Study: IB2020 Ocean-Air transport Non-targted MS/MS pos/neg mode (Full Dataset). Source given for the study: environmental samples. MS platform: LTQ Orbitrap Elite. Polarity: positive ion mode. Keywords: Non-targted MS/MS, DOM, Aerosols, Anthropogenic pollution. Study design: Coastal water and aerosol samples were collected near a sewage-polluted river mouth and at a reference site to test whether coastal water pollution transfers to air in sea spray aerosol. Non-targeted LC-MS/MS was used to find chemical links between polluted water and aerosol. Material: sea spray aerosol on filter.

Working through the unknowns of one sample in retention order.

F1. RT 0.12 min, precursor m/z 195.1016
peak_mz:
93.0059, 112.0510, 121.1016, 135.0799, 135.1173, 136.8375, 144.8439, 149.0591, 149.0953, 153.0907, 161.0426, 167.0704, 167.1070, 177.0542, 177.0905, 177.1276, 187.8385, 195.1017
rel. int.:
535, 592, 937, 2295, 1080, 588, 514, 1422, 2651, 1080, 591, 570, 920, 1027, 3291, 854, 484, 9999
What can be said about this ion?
Peaks explained: 177.0905 C11H13O2+, 153.0907 C9H13O2+, 149.0953 C10H13O+, 149.0591 C9H9O2+, 135.0799 C9H11O+, 121.1016 C9H13+. C11H15O3+; most likely C11H14O3 as [M+H]+. No structure assigned.

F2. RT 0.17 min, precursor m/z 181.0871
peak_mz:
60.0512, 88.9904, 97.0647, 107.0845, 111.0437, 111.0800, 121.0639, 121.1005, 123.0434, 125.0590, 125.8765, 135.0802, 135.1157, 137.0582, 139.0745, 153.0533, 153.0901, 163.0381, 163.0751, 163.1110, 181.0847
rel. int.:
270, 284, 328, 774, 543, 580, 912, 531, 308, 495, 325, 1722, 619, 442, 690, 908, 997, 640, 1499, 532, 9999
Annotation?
Fragments with one fitting formula: 135.0802 C9H11O+, 125.0590 C7H9O2+, 121.1005 C9H13+, 111.0800 C7H11O+, 111.0437 C6H7O2+.

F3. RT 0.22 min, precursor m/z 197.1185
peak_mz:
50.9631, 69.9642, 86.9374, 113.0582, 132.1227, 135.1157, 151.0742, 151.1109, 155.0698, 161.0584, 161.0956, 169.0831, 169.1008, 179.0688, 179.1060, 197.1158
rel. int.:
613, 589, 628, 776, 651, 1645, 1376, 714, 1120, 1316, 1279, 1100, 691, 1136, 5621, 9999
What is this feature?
Fragments with one fitting formula: 169.1008 C13H13+, 155.0698 C8H11O3+.

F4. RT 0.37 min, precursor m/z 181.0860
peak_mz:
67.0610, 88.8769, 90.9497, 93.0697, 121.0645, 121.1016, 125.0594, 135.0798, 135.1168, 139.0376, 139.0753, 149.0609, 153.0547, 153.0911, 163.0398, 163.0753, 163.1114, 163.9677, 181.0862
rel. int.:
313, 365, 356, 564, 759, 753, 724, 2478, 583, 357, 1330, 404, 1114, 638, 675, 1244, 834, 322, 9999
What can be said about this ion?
Peaks explained: 139.0753 C8H11O2+, 135.0798 C9H11O+. C10H13O3+; most likely C10H12O3 as [M+H]+. No structure assigned.

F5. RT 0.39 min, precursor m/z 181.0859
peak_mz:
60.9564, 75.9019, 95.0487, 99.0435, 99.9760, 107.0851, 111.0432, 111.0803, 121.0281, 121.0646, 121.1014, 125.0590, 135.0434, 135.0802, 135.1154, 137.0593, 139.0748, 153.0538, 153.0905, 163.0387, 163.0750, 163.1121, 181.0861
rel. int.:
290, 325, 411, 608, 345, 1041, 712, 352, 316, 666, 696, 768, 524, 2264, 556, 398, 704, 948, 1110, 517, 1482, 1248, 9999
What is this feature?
Fragments: 163.0750 C10H11O2+, 153.0905 C9H13O2+, 135.0802 C9H11O+. C10H13O3+; most likely C10H12O3 as [M+H]+. No structure assigned.

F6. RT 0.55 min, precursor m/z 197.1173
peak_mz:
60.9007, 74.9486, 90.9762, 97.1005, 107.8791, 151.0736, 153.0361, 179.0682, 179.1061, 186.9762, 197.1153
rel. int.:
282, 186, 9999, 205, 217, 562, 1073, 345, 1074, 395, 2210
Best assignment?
Best ion formula, uncertain: C11H17O3+. A better scan would help confirm this. Some main peaks are unassigned, so the spectrum may be mixed.

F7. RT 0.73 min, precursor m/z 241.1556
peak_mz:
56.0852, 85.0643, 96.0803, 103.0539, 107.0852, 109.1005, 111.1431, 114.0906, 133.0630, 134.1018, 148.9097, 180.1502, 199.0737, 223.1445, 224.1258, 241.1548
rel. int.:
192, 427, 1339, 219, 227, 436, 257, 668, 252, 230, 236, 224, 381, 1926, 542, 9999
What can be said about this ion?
Precursor loses H2O to 223.1445. Fragments with one fitting formula: 114.0906 C6H12NO+, 109.1005 C8H13+, 107.0852 C8H11+, 96.0803 C6H10N+, 85.0643 C5H9O+.

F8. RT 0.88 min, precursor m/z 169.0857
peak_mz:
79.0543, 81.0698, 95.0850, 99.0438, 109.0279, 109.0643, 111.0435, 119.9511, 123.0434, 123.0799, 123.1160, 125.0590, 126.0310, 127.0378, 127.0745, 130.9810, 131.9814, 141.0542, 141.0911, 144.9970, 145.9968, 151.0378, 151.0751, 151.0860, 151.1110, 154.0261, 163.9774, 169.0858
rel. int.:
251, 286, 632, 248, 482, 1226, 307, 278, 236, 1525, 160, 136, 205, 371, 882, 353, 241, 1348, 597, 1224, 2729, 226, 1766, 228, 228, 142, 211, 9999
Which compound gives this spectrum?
C9H13O3+; most likely C9H12O3 as [M+H]+. No structure assigned.
